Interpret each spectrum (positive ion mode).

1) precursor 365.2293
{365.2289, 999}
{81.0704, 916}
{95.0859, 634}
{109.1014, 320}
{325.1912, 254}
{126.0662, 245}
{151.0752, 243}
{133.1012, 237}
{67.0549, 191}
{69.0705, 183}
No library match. No confident formula. Small ions: 151.0752 C9H11O2+, 133.1012 C10H13+, 126.0662 C5H8N3O+, 109.1014 C8H13+, 95.0859 C7H11+. Retention time: 48.4 min.

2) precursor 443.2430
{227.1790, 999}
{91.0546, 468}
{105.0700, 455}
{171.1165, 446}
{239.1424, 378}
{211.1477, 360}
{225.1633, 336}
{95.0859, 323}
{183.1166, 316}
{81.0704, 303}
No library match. No confident formula. Small ions: 171.1165 C13H15+, 105.0700 C8H9+, 95.0859 C7H11+, 91.0546 C7H7+. Possible markers: 91.0546 (benzyl or tropylium). Retention time: 48.4 min.

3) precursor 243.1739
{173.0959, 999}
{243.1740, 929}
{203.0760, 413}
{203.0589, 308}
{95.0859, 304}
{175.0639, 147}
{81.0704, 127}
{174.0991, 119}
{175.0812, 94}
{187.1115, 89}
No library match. No confident formula. Small ions: 95.0859 C7H11+. Retention time: 48.4 min.

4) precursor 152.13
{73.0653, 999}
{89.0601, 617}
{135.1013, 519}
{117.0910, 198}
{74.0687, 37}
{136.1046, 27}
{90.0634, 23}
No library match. No confident formula. Retention time: 48.4 min.

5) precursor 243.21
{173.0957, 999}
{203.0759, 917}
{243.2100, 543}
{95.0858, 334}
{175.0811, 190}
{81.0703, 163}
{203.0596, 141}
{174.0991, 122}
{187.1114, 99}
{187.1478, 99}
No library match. No confident formula. Small ions: 95.0858 C7H11+. Retention time: 48.4 min.

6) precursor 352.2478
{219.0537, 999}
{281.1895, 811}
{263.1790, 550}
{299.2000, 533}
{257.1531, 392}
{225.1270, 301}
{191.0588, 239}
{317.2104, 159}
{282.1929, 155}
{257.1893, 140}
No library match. No confident formula. Retention time: 48.5 min.

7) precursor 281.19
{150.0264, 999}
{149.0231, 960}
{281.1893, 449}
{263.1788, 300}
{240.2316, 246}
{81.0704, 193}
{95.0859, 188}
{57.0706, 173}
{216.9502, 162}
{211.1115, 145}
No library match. No confident formula. Small ions: 95.0859 C7H11+. Retention time: 48.5 min.

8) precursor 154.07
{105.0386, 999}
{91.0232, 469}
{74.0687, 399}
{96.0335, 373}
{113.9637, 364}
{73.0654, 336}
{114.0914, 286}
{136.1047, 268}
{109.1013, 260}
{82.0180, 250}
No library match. No confident formula. Retention time: 48.5 min.

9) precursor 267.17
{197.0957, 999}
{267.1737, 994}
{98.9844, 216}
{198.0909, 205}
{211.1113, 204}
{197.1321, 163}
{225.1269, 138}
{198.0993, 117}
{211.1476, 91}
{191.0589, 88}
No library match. No confident formula. Retention time: 48.5 min.

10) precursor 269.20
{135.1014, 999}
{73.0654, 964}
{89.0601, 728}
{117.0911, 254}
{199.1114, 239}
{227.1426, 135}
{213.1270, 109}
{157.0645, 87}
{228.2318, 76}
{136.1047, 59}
Possibly a dimer of the ion at 135.1014. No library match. No confident formula. Retention time: 48.5 min.

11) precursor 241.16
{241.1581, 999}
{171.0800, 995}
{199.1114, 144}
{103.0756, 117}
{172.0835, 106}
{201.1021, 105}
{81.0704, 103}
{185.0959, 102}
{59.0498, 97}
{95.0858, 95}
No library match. No confident formula. Small ions: 95.0858 C7H11+. Retention time: 48.5 min.

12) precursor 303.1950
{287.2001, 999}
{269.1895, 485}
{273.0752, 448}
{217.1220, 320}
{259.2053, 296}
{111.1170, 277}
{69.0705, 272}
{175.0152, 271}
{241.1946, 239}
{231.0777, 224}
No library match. No confident formula. Small ions: 111.1170 C8H15+. Retention time: 48.5 min.

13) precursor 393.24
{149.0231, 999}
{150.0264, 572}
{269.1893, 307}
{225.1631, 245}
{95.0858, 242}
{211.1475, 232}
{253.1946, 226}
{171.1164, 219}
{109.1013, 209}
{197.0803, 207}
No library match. No confident formula. Small ions: 171.1164 C13H15+, 109.1013 C8H13+, 95.0858 C7H11+. Retention time: 48.6 min.

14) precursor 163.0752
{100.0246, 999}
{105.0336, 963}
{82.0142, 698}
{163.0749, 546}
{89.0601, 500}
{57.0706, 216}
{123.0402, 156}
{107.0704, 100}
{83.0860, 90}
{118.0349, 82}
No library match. No confident formula. Small ions: 89.0601 C4H9O2+. Possible markers: 89.0601 (polyethylene glycol unit). Retention time: 48.6 min.

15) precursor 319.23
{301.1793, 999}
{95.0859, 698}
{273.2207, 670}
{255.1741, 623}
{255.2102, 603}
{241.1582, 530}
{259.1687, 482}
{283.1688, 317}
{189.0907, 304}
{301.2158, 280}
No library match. No confident formula. Small ions: 95.0859 C7H11+. Retention time: 48.7 min.

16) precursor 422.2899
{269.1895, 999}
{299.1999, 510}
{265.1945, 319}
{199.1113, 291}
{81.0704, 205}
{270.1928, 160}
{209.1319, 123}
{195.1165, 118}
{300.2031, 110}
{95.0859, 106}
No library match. No confident formula. Small ions: 95.0859 C7H11+. Retention time: 48.7 min.

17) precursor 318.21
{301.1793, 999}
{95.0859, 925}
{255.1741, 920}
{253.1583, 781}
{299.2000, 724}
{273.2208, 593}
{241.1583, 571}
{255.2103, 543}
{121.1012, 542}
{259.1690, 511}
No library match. No confident formula. Small ions: 95.0859 C7H11+. Retention time: 48.7 min.

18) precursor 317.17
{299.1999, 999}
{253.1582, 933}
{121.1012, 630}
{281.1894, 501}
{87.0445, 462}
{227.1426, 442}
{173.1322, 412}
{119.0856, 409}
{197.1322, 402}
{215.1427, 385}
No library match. No confident formula. Small ions: 121.1012 C9H13+, 119.0856 C9H11+. Retention time: 48.7 min.

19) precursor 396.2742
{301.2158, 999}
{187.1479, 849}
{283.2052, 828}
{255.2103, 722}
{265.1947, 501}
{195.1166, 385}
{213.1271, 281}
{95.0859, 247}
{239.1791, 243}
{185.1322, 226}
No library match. No confident formula. Small ions: 95.0859 C7H11+. Retention time: 48.7 min.

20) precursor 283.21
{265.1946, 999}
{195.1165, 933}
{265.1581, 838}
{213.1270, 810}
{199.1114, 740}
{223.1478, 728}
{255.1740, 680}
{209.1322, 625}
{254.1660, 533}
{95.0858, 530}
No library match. No confident formula. Small ions: 95.0858 C7H11+. Retention time: 48.8 min.

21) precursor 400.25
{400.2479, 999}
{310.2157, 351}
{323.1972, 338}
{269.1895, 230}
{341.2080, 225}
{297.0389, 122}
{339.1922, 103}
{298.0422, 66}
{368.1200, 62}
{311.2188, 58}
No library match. No confident formula. Retention time: 48.8 min.

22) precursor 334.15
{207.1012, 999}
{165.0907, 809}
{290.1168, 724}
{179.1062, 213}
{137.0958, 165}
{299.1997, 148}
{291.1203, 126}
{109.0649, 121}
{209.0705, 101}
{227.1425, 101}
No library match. No confident formula. Small ions: 137.0958 C9H13O+, 109.0649 C7H9O+. Retention time: 48.8 min.

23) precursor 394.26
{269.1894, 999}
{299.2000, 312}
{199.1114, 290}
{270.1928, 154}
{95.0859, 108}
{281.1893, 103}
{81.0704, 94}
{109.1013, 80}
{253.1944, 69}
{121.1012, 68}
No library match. No confident formula. Small ions: 121.1012 C9H13+, 109.1013 C8H13+, 95.0859 C7H11+. Retention time: 48.8 min.

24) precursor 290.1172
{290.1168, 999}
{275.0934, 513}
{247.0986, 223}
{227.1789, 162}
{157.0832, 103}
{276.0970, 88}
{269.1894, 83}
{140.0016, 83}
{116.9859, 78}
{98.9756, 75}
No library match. No confident formula. Retention time: 48.8 min.

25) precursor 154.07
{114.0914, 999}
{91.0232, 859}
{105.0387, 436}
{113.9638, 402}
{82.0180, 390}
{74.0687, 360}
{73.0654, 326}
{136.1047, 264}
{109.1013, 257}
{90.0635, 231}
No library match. No confident formula. Retention time: 48.8 min.

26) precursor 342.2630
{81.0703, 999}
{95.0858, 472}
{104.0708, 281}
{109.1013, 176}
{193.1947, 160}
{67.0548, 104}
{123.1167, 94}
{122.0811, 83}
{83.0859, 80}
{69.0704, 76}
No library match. No confident formula. Small ions: 123.1167 C9H15+, 122.0811 C4H12NO3+, 109.1013 C8H13+, 104.0708 C4H10NO2+, 95.0858 C7H11+. Retention time: 48.9 min.

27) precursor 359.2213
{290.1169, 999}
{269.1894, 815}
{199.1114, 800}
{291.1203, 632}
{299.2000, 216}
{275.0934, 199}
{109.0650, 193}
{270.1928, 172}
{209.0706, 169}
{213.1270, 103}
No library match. No confident formula. Small ions: 109.0650 C7H9O+. Retention time: 48.9 min.

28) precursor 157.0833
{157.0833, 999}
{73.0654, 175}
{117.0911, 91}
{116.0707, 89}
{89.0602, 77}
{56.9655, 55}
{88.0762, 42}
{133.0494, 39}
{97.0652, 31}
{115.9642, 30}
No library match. No confident formula. Small ions: 117.0911 C6H13O2+, 116.0707 C5H10NO2+. Retention time: 48.9 min.

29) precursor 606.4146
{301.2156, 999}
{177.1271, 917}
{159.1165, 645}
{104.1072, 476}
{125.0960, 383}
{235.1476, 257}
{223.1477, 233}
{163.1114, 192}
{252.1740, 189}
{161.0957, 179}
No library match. No confident formula. Small ions: 163.1114 C11H15O+, 159.1165 C12H15+, 125.0960 C8H13O+, 104.1072 C5H14NO+. Possible markers: 104.1072 (choline). Retention time: 48.9 min.

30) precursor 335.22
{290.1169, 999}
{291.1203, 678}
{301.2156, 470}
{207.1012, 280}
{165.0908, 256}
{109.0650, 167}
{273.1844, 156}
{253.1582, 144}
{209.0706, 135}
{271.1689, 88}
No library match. No confident formula. Small ions: 165.0908 C10H13O2+, 109.0650 C7H9O+. Retention time: 49.0 min.

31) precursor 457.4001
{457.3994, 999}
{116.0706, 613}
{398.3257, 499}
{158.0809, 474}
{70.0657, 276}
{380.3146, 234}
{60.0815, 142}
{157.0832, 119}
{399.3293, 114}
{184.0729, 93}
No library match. No confident formula. Small ions: 158.0809 C7H12NO3+, 116.0706 C5H10NO2+. Retention time: 49.0 min.

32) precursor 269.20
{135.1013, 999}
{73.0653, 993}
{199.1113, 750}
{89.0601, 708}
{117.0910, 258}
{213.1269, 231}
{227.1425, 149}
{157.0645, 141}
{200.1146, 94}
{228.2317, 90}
Possibly a dimer of the ion at 135.1013. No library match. No confident formula. Retention time: 49.0 min.

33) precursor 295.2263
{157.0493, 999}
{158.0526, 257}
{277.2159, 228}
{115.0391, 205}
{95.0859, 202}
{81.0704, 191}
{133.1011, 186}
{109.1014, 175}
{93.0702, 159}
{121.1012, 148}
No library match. No confident formula. Small ions: 133.1011 C10H13+, 121.1012 C9H13+, 115.0391 C5H7O3+, 109.1014 C8H13+, 95.0859 C7H11+, 93.0702 C7H9+. Retention time: 49.0 min.

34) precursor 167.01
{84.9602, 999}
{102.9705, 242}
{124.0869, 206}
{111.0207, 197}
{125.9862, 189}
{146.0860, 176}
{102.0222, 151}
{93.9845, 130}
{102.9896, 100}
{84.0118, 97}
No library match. No confident formula. Retention time: 49.0 min.

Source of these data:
Source: Aspergillus wentii
Instrument: Q Exactive
Study: FAC-MS A terreus
Keywords: FAC-MS
